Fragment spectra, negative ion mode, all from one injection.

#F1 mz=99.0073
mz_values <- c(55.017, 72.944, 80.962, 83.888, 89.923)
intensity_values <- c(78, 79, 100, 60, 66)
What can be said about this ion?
Reads as inorganic or metal-containing ion. Confidence 0.65. RT = 2.2 min CE 30.

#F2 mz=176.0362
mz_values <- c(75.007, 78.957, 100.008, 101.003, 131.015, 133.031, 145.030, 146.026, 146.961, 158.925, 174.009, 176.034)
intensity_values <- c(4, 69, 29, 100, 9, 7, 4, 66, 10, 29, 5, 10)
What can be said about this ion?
Precursor loses CH2O to 146.026, C2H5NO2 to 101.003. RT = 3.5 min CE 30.

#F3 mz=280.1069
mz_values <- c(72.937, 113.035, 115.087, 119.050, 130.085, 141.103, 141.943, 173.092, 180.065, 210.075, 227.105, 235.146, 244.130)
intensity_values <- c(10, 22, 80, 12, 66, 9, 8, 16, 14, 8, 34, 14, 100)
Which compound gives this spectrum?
C10H19ClN3O4-; most likely C10H19N3O4 as [M+Cl]-. No structure assigned. Likely class: Carboxylic acids and derivatives. This ion alone may not settle the call. Confidence 0.90. RT = 4.1 min CE 30.
Fragment ions: 113.035 C4H5N2O2-; 115.087 C5H11N2O-; 119.050 C8H7O-; 130.085 C6H12NO2-; 141.103 C7H13N2O-; 173.092 C7H13N2O3-

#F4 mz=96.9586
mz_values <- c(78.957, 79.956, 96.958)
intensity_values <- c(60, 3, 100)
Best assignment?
Reads as inorganic or metal-containing ion. Confidence 0.65. RT = 6.4 min CE 30.

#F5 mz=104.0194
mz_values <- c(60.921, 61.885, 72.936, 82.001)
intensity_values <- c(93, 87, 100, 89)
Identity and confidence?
Reads as inorganic or metal-containing ion. Confidence 0.65. RT = 5.1 min CE 30.

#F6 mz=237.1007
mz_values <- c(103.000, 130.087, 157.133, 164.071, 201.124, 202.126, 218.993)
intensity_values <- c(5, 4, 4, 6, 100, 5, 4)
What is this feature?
Composition C9H18ClN2O3-; not identified further. This ion alone may not settle the call. RT = 4.3 min CE 30.

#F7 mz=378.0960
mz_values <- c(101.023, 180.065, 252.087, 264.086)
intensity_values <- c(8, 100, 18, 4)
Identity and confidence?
C15H21ClNO8-; most likely C15H21NO8 as [M+Cl]-. No structure assigned. This ion alone may not settle the call. Confidence 0.87. RT = 2.2 min CE 30.
Fragment ions: 101.023 C4H5O3-; 180.065 C9H10NO3-; 264.086 C13H14NO5-

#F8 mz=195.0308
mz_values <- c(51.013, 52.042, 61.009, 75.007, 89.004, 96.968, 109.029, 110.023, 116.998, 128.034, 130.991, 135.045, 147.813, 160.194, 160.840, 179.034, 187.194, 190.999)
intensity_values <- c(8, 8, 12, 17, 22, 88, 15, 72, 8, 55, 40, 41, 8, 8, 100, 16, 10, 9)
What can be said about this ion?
Precursor loses C3H2O3 to 109.029. RT = 2.2 min CE 30.

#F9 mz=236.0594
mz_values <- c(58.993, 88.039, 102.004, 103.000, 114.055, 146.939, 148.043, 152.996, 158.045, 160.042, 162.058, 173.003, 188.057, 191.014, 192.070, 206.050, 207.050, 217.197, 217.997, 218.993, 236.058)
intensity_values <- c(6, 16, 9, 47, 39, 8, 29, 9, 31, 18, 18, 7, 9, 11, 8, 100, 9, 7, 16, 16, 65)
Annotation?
Precursor loses C2H2O3 to 162.058. RT = 4.4 min CE 30.

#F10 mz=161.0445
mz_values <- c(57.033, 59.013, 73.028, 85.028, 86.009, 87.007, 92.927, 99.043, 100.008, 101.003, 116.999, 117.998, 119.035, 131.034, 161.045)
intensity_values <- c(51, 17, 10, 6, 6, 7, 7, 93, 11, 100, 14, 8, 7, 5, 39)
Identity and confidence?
Composition C6H9O5-; not identified further. Some main peaks are unassigned, so the spectrum may be mixed. RT = 2.6 min CE 30.

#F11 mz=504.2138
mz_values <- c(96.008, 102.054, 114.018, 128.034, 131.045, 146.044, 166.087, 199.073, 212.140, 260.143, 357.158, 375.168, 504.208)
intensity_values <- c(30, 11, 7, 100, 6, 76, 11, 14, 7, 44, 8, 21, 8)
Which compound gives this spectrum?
Precursor loses C5H7NO3 to 375.168. RT = 5.2 min CE 30.

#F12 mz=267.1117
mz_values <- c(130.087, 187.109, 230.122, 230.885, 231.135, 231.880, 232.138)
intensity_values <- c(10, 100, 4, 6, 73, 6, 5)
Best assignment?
Composition C10H20ClN2O4-; not identified further. This ion alone may not settle the call. RT = 4.4 min CE 30.

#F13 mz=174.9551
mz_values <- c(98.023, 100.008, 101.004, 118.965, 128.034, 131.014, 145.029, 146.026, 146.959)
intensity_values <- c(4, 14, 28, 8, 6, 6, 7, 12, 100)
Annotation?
Precursor loses CO to 146.959. RT = 4.8 min CE 30.

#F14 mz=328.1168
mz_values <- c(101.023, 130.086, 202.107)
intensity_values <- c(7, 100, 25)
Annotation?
Ion formula probably C12H23ClNO7-. Confidence 0.52. RT = 2.8 min CE 30.
Fragment ions: 101.023 C4H5O3-; 130.086 C6H12NO2-; 202.107 C9H16NO4-

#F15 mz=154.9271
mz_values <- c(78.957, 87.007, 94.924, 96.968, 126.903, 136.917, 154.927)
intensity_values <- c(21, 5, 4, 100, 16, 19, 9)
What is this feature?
Reads as inorganic or metal-containing ion. Confidence 0.80. RT = 2.3 min CE 30.

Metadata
Organism or sample type: Homo sapiens
MS platform: Agilent 6545 QTOF
Preparation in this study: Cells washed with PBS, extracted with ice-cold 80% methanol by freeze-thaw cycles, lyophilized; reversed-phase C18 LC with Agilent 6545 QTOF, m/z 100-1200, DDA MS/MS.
Strain: MDA-MB-231
Genotype: KDM2B knockdown (shKDM2B)
Extract: 80% methanol
Material: breast cancer cells
Sample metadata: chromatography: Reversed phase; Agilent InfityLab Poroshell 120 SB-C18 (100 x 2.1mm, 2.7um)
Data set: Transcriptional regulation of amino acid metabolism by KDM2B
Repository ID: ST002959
